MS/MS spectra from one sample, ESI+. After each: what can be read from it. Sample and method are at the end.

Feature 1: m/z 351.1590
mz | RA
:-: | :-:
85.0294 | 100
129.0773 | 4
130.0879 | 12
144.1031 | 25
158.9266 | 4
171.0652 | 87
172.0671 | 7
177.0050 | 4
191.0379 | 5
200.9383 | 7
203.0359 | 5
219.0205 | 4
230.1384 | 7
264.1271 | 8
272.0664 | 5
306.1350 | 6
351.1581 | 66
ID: Best ion formula, uncertain: C14H27N2O6S+. Confidence 0.63. Eluted at 18 s.
Fragment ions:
  351.1581 C14H27N2O6S+ precursor
  264.1271 C11H22NO4S+
  230.1384 C11H20NO4+
  191.0379 C7H11O4S+
  171.0652 C8H11O4+
  144.1031 C7H14NO2+
  85.0294 C4H5O2+
Candidates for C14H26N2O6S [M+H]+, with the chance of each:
  CC(CC(=O)OC(CC(=O)[O-])C[N+](C)(C)C)SCC(N)C(=O)O (in silico): 12%
  other: 88%

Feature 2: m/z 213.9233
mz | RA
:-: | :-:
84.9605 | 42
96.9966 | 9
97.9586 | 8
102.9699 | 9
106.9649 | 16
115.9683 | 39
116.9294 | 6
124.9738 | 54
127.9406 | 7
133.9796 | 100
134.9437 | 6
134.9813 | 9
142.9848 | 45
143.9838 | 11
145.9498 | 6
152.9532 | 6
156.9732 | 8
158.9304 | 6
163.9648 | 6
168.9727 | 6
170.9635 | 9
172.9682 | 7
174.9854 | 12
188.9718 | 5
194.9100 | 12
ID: Reads as inorganic or metal-containing ion. Confidence 0.80. Eluted at 46 s.

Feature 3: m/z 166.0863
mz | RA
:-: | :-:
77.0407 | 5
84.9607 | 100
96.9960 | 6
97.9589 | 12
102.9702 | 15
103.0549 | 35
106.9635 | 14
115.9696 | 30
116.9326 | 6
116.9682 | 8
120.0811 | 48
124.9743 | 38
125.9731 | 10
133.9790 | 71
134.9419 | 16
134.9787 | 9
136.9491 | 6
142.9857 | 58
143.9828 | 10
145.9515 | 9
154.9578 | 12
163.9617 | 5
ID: Composition C9H12NO2+; not identified further. Some main peaks are unassigned, so the spectrum may be mixed. Eluted at 70 s.

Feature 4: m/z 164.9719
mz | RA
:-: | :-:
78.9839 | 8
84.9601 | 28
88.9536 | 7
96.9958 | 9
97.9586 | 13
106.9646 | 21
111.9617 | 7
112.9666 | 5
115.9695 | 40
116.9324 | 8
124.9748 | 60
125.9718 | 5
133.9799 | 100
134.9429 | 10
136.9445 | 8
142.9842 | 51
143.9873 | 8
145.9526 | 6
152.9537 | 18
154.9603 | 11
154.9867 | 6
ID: Reads as inorganic or metal-containing ion. Confidence 0.80. Eluted at 164 s.

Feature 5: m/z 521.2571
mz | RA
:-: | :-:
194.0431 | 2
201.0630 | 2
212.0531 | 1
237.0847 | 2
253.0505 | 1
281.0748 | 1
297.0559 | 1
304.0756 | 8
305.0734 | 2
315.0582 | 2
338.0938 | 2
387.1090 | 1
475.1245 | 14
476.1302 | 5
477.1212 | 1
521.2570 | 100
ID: Composition C22H42NaO12+; not identified further. Another ion of the same compound would help confirm this. Eluted at 221 s.

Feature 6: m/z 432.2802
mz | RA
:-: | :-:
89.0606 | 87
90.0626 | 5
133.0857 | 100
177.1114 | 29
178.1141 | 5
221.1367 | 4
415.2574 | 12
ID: [M+NH4]+ of C18H38O10, probably Nonaethylene glycol, OCCOCCOCCOCCOCCOCCOCCOCCOCCO. Confidence 0.87. Eluted at 222 s.
Fragment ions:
  89.0606 C4H9O2+
Candidates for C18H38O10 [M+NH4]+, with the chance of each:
  Nonaethylene glycol, OCCOCCOCCOCCOCCOCCOCCOCCOCCO: 87%
  other: 13%

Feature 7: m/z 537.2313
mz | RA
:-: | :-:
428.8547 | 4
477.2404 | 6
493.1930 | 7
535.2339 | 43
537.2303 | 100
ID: Composition C22H42KO12+; not identified further. Another ion of the same compound would help confirm this. Eluted at 226 s.

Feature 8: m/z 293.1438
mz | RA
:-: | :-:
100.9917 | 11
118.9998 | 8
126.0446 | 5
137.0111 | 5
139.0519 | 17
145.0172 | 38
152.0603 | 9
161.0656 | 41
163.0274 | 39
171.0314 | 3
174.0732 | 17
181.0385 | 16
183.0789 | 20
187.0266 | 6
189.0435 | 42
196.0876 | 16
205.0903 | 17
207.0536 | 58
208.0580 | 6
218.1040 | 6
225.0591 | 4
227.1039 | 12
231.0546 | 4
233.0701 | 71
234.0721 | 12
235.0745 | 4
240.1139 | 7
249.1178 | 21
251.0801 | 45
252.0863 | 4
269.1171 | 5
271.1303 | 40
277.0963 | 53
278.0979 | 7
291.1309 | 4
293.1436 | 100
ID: Probably not a sample metabolite as such: calcium adduct ion, CaC15H25O3+. Confidence 0.55. Eluted at 239 s.

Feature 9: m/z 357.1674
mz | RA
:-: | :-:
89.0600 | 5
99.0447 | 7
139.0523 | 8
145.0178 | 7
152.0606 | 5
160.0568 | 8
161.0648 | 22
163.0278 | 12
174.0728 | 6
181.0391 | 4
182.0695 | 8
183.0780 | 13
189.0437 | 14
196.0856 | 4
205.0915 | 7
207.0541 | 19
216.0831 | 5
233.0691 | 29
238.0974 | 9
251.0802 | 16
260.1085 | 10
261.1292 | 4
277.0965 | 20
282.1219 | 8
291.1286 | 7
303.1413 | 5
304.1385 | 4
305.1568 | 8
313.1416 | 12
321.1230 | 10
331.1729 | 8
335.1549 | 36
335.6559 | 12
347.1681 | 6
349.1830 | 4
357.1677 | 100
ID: By mass alone: 99.0447 C5H7O2+, 89.0600 C4H9O2+. Formula: undetermined. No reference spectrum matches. Eluted at 245 s.

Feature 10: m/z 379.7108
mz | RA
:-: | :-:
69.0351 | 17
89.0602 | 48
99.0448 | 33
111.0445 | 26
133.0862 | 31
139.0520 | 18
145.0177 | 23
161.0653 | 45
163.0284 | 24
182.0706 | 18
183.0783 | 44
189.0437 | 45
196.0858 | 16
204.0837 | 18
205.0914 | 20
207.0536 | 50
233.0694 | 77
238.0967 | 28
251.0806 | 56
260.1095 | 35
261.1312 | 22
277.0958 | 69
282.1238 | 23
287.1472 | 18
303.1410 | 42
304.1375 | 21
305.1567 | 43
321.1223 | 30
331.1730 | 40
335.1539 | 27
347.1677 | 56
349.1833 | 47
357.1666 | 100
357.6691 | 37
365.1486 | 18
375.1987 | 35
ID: By mass alone: 99.0448 C5H7O2+, 89.0602 C4H9O2+. Possible markers: 89.0602 (polyethylene glycol unit). Formula: undetermined. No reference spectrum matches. Eluted at 248 s.

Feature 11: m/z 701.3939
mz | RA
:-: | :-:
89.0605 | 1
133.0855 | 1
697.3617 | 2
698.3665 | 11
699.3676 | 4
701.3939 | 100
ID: Best ion formula, uncertain: C30H62NaO16+. Another ion of the same compound would help confirm this. Eluted at 252 s.

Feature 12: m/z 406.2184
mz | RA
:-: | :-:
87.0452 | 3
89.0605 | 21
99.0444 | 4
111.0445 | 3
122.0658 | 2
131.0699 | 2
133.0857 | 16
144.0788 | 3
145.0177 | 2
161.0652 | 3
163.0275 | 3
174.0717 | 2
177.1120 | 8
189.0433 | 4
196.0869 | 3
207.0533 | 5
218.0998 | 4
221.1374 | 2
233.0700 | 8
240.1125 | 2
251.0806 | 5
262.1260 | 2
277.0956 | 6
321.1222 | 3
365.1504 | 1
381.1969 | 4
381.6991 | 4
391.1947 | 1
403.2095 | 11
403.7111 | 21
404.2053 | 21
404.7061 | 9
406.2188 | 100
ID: By mass alone: 89.0605 C4H9O2+, 87.0452 C4H7O2+. Possible markers: 89.0605 (polyethylene glycol unit). Formula: undetermined. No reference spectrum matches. Eluted at 257 s.

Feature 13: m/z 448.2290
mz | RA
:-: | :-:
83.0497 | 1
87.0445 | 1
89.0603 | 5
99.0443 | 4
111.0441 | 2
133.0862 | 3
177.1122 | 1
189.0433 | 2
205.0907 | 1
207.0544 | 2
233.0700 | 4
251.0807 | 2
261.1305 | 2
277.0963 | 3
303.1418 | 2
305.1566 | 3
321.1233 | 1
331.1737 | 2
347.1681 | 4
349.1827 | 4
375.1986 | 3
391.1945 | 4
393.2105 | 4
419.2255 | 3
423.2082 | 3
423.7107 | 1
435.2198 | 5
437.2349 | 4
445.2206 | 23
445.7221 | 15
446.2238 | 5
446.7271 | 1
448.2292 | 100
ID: By mass alone: 89.0603 C4H9O2+, 87.0445 C4H7O2+, 83.0497 C5H7O+. Possible markers: 89.0603 (polyethylene glycol unit). Formula: undetermined. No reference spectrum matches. Eluted at 259 s.

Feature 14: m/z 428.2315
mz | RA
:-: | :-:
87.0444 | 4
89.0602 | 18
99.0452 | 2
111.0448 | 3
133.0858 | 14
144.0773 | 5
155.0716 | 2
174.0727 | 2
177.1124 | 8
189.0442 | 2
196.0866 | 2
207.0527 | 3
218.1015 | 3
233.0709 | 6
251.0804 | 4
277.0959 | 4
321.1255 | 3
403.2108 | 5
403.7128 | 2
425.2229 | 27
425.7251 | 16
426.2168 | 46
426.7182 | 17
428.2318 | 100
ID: By mass alone: 111.0448 C6H7O2+, 89.0602 C4H9O2+, 87.0444 C4H7O2+. Possible markers: 89.0602 (polyethylene glycol unit). Formula: undetermined. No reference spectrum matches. Eluted at 261 s.

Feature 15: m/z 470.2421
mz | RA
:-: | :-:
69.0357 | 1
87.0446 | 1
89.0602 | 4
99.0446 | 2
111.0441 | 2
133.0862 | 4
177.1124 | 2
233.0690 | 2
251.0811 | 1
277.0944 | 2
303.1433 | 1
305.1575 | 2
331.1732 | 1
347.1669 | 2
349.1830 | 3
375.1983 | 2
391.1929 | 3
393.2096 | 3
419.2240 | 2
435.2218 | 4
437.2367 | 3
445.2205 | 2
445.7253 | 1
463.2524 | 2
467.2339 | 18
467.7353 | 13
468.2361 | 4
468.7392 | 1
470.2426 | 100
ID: By mass alone: 99.0446 C5H7O2+, 89.0602 C4H9O2+, 87.0446 C4H7O2+. Possible markers: 89.0602 (polyethylene glycol unit). Formula: undetermined. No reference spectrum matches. Eluted at 262 s.

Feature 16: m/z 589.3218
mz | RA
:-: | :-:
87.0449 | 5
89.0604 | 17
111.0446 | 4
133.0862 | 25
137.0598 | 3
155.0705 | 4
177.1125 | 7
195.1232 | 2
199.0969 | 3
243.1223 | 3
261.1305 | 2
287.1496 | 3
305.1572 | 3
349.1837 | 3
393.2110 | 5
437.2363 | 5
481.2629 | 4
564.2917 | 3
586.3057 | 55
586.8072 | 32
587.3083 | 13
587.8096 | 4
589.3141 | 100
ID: By mass alone: 111.0446 C6H7O2+, 89.0604 C4H9O2+, 87.0449 C4H7O2+. Possible markers: 89.0604 (polyethylene glycol unit). Formula: undetermined. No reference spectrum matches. Eluted at 264 s.

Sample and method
Sample origin: Mus musculus
Instrument: maXis
Preparation in this study: C18 reversed-phase UHPLC, Bruker maXis Impact QTOF, positive polarity LC-MS/MS.
Sample: method: C18 reversed-phase UHPLC, positive mode, maXis Impact
Project: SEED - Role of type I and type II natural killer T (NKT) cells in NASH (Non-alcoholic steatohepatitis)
